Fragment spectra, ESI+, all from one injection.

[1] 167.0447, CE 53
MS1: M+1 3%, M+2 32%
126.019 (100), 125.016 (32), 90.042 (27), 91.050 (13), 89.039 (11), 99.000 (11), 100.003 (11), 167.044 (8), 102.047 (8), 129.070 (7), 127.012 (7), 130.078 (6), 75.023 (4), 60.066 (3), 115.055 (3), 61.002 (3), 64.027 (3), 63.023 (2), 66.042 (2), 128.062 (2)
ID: Composition C9H9ClN+; not identified further. The selected precursor is its M+1 isotope peak. tR 2.9 min.

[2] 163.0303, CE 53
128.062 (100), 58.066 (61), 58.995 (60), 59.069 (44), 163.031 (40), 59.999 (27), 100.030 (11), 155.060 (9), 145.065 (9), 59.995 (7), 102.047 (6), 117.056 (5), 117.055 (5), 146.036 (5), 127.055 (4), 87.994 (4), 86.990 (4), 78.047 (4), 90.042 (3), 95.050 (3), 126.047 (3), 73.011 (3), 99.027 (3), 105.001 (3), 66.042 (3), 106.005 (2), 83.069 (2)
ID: Tentative composition C10H8Cl+. May be an in-source fragment. The spectrum may be mixed. tR 2.9 min.

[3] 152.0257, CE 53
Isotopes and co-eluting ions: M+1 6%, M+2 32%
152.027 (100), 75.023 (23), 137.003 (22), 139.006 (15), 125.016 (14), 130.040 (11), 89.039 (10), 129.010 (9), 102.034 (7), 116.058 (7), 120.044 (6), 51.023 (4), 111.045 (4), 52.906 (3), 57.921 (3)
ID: Mass differences fit HCN to 125.016. No formula scored well. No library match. tR 2.9 min.

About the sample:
Organism or sample type: Rattus norvegicus
Mass spectrometer: Thermo Q Exactive Orbitrap
Sample: treatment: vehicle (saline); time: 3 weeks treatment; material: serum; health: chronic social isolation (depression model); group: Chronic social isolation; chromatography: HILIC; SeQuant ZIC-HILIC (150 x 2.1mm,5um)
Data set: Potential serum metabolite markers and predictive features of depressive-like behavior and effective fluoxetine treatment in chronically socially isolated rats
